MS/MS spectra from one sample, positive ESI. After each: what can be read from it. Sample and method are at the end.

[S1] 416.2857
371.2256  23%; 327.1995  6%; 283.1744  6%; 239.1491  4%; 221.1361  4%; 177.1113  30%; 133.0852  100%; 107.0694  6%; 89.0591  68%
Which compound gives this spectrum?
Likely formula C18H38O9 ([M+NH4]+, ion C18H42NO9+). Eluted at 3.2 min.
Peak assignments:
371.2256 = C16H35O9+ loss of C2H7N
327.1995 = C14H31O8+ loss of C4H11NO
283.1744 = C12H27O7+
177.1113 = C8H17O4+
133.0852 = C6H13O3+
107.0694 = C4H11O3+
89.0591 = C4H9O2+
Possible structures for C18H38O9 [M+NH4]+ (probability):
3,6,9,12,15,18,21,24-octaoxahexacosan-1-ol, CCOCCOCCOCCOCCOCCOCCOCCOCCO 0.41
none of these 0.59

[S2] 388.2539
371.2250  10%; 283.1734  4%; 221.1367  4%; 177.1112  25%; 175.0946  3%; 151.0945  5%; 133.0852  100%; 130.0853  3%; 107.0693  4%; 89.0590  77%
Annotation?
[M+NH4]+ of C16H34O9, probably Octaethylene glycol, OCCOCCOCCOCCOCCOCCOCCOCCO. Likely class: Organooxygen compounds. Eluted at 3.2 min.
Peak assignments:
371.2250 = C16H35O9+ loss of NH3
283.1734 = C12H27O7+
177.1112 = C8H17O4+
133.0852 = C6H13O3+
89.0590 = C4H9O2+
Possible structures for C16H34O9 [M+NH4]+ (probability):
Octaethylene glycol, OCCOCCOCCOCCOCCOCCOCCOCCO 0.89
none of these 0.11

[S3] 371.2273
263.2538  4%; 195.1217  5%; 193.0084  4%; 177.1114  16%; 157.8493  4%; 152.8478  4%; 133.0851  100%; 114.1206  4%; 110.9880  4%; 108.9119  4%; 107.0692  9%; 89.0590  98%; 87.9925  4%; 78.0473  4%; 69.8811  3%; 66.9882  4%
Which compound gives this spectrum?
Tentatively Octaethylene glycol, OCCOCCOCCOCCOCCOCCOCCOCCO (C16H34O9, [M+H]+). Eluted at 3.3 min.
Peak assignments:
195.1217 = C8H19O5+
177.1114 = C8H17O4+
133.0851 = C6H13O3+
107.0692 = C4H11O3+
89.0590 = C4H9O2+
Possible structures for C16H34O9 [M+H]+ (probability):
Octaethylene glycol, OCCOCCOCCOCCOCCOCCOCCOCCO 0.56
none of these 0.44

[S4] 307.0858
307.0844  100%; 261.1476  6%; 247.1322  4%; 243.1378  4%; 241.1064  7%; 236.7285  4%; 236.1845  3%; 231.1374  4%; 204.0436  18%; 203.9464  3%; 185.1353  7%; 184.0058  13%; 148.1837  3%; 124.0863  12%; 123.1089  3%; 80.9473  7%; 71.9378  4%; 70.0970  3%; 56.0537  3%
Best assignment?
Ion formula C13H15N4O3S+; adduct and structure open. A better scan would help confirm this. Eluted at 3.3 min.

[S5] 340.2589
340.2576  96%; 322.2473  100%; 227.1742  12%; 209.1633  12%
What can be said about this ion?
[M+H]+ of C18H33N3O3, probably O=C1CCCCCNC(=O)CCCCCNC(=O)CCCCCN1. Eluted at 3.4 min.
Peak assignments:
340.2576 = C18H34N3O3+ (precursor)
322.2473 = C18H32N3O2+ loss of H2O
227.1742 = C12H23N2O2+
209.1633 = C12H21N2O+
Possible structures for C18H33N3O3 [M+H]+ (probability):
O=C1CCCCCNC(=O)CCCCCNC(=O)CCCCCN1 0.74
none of these 0.26

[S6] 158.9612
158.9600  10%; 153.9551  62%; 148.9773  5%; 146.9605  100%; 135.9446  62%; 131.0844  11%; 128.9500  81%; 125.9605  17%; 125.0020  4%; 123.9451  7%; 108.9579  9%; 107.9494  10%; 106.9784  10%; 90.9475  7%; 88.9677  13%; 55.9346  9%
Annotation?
Likely inorganic or metal-containing ion. Eluted at 3.4 min.

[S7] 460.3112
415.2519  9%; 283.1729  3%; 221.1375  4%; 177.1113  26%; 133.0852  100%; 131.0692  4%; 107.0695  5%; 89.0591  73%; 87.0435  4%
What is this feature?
Tentatively PEG-10EO, CCOCCOCCOCCOCCOCCOCCOCCOCCOCCO (C20H42O10, [M+NH4]+). Likely class: Organooxygen compounds. Eluted at 3.5 min.
Peak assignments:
415.2519 = C18H39O10+ loss of C2H7N
221.1375 = C10H21O5+
177.1113 = C8H17O4+
133.0852 = C6H13O3+
107.0695 = C4H11O3+
89.0591 = C4H9O2+
87.0435 = C4H7O2+
Possible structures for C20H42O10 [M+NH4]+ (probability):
PEG-10EO, CCOCCOCCOCCOCCOCCOCCOCCOCCOCCO 0.54
none of these 0.46

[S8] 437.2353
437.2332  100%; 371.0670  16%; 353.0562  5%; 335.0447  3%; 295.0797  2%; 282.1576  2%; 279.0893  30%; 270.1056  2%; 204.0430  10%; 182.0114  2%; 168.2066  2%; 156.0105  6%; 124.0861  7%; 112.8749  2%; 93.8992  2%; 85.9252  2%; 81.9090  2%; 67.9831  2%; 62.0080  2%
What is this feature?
Tentative composition C18H38NaO10+. Another ion of the same compound would help confirm this. Eluted at 3.5 min.

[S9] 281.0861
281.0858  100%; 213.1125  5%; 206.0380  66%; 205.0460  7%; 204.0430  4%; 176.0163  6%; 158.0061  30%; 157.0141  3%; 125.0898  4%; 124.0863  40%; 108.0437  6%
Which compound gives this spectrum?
Low-mass fragments fit 124.0863 C6H10N3+, 108.0437 C6H6NO+. Eluted at 3.5 min.

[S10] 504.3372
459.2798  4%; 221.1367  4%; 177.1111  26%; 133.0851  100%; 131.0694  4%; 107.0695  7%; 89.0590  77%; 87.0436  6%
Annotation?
Tentatively CCOCCOCCOCCOCCOCCOCCOCCOCCOCCOCCO (C22H46O11, [M+NH4]+). Eluted at 3.6 min.
Peak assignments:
177.1111 = C8H17O4+
133.0851 = C6H13O3+
107.0695 = C4H11O3+
89.0590 = C4H9O2+
87.0436 = C4H7O2+
Possible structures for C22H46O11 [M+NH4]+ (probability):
CCOCCOCCOCCOCCOCCOCCOCCOCCOCCOCCO 0.64
OCCOCCOCCOCCOCCCCOCCOCCOCCOCCOCCO 0.03
none of these 0.33

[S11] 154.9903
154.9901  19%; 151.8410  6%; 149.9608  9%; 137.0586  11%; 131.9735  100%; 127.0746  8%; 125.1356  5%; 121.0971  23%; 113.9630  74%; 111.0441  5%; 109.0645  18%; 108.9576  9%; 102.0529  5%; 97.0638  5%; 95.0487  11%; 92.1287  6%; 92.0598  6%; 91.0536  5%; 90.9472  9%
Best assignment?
Likely iron adduct ion: FeC4H7N2O+. Eluted at 3.8 min.

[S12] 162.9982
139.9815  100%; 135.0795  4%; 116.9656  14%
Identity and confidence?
Likely inorganic or metal-containing ion. Eluted at 3.9 min.

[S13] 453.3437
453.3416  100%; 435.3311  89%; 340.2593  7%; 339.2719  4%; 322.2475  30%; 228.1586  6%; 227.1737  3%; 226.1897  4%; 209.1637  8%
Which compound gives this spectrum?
Tentatively O=C1CCCCCNC(=O)CCCCCNC(=O)CCCCCNC(=O)CCCCCN1 (C24H44N4O4, [M+H]+). Eluted at 3.9 min.
Peak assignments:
453.3416 = C24H45N4O4+ (precursor)
435.3311 = C24H43N4O3+ loss of H2O
322.2475 = C18H32N3O2+
228.1586 = C12H22NO3+
226.1897 = C12H24N3O+
209.1637 = C12H21N2O+
Possible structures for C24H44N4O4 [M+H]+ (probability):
O=C1CCCCCNC(=O)CCCCCNC(=O)CCCCCNC(=O)CCCCCN1 0.63
none of these 0.37

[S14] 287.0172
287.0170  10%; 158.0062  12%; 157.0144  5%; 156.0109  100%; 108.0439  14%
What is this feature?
Low-mass fragments fit 108.0439 C6H6NO+. Formula candidates: C15H6ClF2N2+, score 0.16. Eluted at 4.1 min.

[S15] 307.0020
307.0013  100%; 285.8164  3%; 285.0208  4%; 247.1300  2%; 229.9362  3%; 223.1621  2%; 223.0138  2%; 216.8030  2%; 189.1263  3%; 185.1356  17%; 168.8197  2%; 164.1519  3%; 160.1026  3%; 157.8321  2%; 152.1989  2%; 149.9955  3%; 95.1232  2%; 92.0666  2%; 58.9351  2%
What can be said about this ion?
Ion formula C10H9ClN4NaO2S+; adduct and structure open. Another ion of the same compound would help confirm this. Eluted at 4.1 min.

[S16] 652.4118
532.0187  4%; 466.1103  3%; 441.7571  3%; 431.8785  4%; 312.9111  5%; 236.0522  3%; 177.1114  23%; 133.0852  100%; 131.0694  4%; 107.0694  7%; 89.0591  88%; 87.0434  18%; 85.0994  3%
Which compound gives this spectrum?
[M+NH4]+ of C28H58O15, probably HO-PEG14-OH, OCCOCCOCCOCCOCCOCCOCCOCCOCCOCCOCCOCCOCCOCCO. Eluted at 4.3 min.
Peak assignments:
177.1114 = C8H17O4+
133.0852 = C6H13O3+
107.0694 = C4H11O3+
89.0591 = C4H9O2+
87.0434 = C4H7O2+
Possible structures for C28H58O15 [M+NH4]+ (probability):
HO-PEG14-OH, OCCOCCOCCOCCOCCOCCOCCOCCOCCOCCOCCOCCOCCOCCO 0.85
none of these 0.15

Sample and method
MS platform: LTQ Orbitrap Elite
Run type: pooled QC
Dataset: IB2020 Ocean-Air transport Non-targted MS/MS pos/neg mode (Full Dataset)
